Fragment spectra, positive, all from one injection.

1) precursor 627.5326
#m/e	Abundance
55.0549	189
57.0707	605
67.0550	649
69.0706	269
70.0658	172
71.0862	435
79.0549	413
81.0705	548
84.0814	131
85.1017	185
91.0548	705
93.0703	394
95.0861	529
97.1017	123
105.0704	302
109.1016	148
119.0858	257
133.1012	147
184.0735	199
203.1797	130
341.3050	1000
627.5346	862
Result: Fragments with one fitting formula: 133.1012 C10H13+, 119.0858 C9H11+, 109.1016 C8H13+, 105.0704 C8H9+, 97.1017 C7H13+, 95.0861 C7H11+, 93.0703 C7H9+, 91.0548 C7H7+, 85.1017 C6H13+, 84.0814 C5H10N+, 81.0705 C6H9+, 79.0549 C6H7+, 71.0862 C5H11+, 70.0658 C4H8N+, 69.0706 C5H9+, 67.0550 C5H7+, 57.0707 C4H9+, 55.0549 C4H7+. Often a marker: 91.0548 (benzyl or tropylium), 70.0658 (proline immonium); isomers are possible. RT 5.8 min.

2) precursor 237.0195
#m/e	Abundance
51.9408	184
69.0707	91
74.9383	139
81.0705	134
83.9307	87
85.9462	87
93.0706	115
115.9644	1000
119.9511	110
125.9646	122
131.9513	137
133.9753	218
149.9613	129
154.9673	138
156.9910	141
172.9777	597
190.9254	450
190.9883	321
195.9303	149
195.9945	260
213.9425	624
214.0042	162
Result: Reads as inorganic or metal-containing ion. Confidence 0.80. RT 5.7 min.

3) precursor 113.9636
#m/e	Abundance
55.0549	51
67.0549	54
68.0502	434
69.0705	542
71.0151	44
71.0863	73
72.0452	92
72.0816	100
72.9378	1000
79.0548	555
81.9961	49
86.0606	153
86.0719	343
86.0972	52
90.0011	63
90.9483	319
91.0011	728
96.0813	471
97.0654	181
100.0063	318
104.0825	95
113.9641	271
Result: Likely iron adduct ion: FeC2H4NO+. A better scan would help confirm this. Confidence 0.95. RT 5.8 min.

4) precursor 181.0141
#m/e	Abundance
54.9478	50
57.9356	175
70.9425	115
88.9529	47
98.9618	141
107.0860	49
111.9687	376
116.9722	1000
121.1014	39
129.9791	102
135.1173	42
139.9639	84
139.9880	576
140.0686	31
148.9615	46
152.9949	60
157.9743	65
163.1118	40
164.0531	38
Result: Reads as inorganic or metal-containing ion. Confidence 0.80. RT 5.8 min.

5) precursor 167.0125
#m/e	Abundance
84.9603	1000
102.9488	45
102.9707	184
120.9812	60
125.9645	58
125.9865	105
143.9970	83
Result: Reads as inorganic or metal-containing ion. Confidence 0.80. RT 5.8 min.

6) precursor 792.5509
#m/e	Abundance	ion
55.0550	114	C4H7+
57.0707	271	C4H9+
67.0550	299	C5H7+
69.0705	151	C5H9+
70.0658	254	C4H8N+
71.0863	205	C5H11+
72.0816	86	C4H10N+
79.0549	225	C6H7+
81.0705	256	C6H9+
83.0861	95	C6H11+
84.0813	173	C5H10N+
86.0971	277	C5H12N+
91.0548	341	C7H7+
93.0704	157	C7H9+
95.0861	230	C7H11+
105.0703	168	C8H9+
117.0704	123	C9H9+
129.1023	115
131.0859	96	C10H11+
184.0736	526	C5H15NO4P+
607.5594	144
651.5350	1000
Result: Tentative composition C45H79NO8P+. Likely class: Glycerophospholipids. Confidence 0.85. RT 5.8 min.

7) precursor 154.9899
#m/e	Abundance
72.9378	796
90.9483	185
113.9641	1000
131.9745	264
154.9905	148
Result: Reads as inorganic or metal-containing ion. Confidence 0.80. RT 5.8 min.

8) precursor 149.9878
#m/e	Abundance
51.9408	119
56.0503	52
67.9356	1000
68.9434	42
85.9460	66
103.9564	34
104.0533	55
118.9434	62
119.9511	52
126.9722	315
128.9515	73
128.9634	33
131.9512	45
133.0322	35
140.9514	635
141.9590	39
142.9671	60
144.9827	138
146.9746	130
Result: Reads as inorganic or metal-containing ion. Confidence 0.80. RT 5.7 min.

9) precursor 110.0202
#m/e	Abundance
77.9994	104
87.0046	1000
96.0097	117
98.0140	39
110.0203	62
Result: Likely magnesium adduct ion: MgC2H4N3O+. A better scan would help confirm this. Confidence 0.90. RT 5.8 min.

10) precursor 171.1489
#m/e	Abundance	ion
55.0550	146	C4H7+
69.0707	44	C5H9+
72.0451	849	C3H6NO+ (loss of C6H13N)
83.0860	213	C6H11+ (loss of C3H8N2O)
84.0449	120	C4H6NO+ (loss of C5H13N)
88.9086	80
88.9532	161
89.0715	726	C3H9N2O+ (loss of C6H10)
93.0703	40	C7H9+ (loss of C2H10N2O)
107.0859	28
125.0964	27
129.9346	57
130.0501	87
135.1173	27
147.9450	95
153.0912	46
171.1494	1000	C9H19N2O+ (precursor)
Result: Tentatively 3-Cyclohexyl-1,1-dimethylurea, CN(C)C(=O)NC1CCCCC1 (C9H18N2O, [M+H]+). Confidence 0.54. RT 5.9 min.
Candidates for C9H18N2O [M+H]+, with the chance of each: 3-Cyclohexyl-1,1-dimethylurea, CN(C)C(=O)NC1CCCCC1: 0.54; other: 0.46

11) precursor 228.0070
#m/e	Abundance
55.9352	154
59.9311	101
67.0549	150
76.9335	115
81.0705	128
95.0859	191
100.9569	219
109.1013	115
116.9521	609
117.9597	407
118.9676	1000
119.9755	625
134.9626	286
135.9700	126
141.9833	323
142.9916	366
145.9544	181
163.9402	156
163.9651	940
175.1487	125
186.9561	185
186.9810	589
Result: Reads as inorganic or metal-containing ion. Confidence 0.80. RT 5.8 min.

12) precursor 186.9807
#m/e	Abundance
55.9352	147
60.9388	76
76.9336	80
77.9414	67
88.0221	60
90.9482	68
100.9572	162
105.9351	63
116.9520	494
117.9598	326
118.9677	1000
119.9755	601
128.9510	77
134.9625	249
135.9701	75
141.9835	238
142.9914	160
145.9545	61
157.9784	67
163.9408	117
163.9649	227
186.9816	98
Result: Reads as inorganic or metal-containing ion. Confidence 0.80. RT 5.9 min.

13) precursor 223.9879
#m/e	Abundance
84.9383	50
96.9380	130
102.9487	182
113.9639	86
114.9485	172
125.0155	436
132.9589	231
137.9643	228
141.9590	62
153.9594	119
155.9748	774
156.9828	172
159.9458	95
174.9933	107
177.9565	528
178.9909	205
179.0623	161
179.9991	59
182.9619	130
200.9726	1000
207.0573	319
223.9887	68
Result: Reads as inorganic or metal-containing ion. Confidence 0.80. RT 5.8 min.

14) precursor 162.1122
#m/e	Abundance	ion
56.0502	36	C3H6N+
60.0449	38	C2H6NO+
60.0816	196	C3H10N+ protonated trimethylamine
72.0451	56	C3H6NO+ (loss of C4H10O2)
77.0102	38
84.0451	203	C4H6NO+ (loss of C3H10O2)
85.0292	112	C4H5O2+ acylcarnitine marker
86.0242	44	C3H4NO2+ (loss of C4H12O)
96.0454	37	C5H6NO+ (loss of C2H10O2)
98.0605	80	C5H8NO+ (loss of C2H8O2)
102.0919	107	C5H12NO+ (loss of C2H4O2)
103.0395	353	C4H7O3+ (*CC(O)CC(=O)O)
116.0708	162	C5H10NO2+ (loss of C2H6O)
130.0494	47
134.0698	37
134.1052	37
138.9857	51
143.0485	37
144.0660	114
162.1131	1000	C7H16NO3+ (precursor)
Result: [M]+ of C7H16NO3, probably Carnitine, C[N+](C)(C)CC(O)CC(=O)O. Likely class: Organonitrogen compounds. Confidence 0.81. RT 5.8 min.
Candidates for C7H16NO3 [M]+, with the chance of each: Carnitine, C[N+](C)(C)CC(O)CC(=O)O: 0.81; other: 0.19

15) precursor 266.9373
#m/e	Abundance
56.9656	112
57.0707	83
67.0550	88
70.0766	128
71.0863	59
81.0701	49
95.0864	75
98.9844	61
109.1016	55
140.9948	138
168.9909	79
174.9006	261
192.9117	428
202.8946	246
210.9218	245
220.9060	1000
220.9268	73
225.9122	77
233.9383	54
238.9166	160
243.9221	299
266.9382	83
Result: Reads as inorganic or metal-containing ion. Confidence 0.80. RT 5.9 min.

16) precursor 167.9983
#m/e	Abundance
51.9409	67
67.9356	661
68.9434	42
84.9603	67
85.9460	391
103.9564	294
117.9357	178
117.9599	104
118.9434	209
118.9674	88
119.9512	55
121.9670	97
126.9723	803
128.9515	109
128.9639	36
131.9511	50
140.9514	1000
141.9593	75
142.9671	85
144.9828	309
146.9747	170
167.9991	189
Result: Reads as inorganic or metal-containing ion. Confidence 0.80. RT 5.7 min.

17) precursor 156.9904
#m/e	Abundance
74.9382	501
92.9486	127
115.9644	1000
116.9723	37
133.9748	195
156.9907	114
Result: Reads as inorganic or metal-containing ion. Confidence 0.80. RT 5.8 min.

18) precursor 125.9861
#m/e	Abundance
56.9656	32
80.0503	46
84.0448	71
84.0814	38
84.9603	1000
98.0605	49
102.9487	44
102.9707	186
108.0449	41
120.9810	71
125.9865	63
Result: Likely calcium adduct ion: CaC3H4NO2+. Confidence 0.65. RT 5.9 min.

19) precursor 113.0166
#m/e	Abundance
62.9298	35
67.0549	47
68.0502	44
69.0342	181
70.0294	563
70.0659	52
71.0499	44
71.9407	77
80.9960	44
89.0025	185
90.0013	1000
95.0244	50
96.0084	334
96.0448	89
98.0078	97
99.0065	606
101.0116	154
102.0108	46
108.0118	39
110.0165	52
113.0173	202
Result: Not annotated. RT 5.9 min.

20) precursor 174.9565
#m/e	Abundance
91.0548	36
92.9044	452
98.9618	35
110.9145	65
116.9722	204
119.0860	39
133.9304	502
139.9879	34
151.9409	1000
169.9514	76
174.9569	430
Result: Reads as inorganic or metal-containing ion. Confidence 0.80. RT 5.7 min.

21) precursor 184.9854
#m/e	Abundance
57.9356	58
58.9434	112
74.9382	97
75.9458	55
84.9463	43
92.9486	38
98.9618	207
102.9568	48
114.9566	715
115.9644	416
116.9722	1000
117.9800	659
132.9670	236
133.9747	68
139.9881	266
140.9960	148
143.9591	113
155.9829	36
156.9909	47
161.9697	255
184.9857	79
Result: Reads as inorganic or metal-containing ion. Confidence 0.80. RT 5.7 min.

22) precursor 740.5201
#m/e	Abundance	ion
55.0551	186	C4H7+
57.0707	292	C4H9+
67.0549	318	C5H7+
69.0342	122	C4H5O+
69.0706	210	C5H9+
70.0659	282	C4H8N+
71.0863	242	C5H11+
79.0550	237	C6H7+
81.0705	327	C6H9+
83.0862	146	C6H11+
84.0813	168	C5H10N+
85.1017	134	C6H13+
86.0970	535	C5H12N+
91.0547	316	C7H7+
93.0704	173	C7H9+
95.0860	350	C7H11+
105.0705	147	C8H9+
146.9818	365
184.0735	187	C5H15NO4P+
313.2737	313	C19H37O3+
599.5038	1000	C39H67O4+
681.4816	369
Result: Tentative composition C41H75NO8P+. Confidence 0.72. RT 5.7 min.

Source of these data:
Species: Mus musculus
MS platform: Q Exactive Plus
Sample: latitude and longitude as deposited: 35.19 N, 97.44 W; method: C8 reverse phase, positive polarity, ddMS2, Q Exactive Plus; extract: methanol-water then dichloromethane-methanol; health: healthy; treatment: uninfected control; material: lung tissue
Project: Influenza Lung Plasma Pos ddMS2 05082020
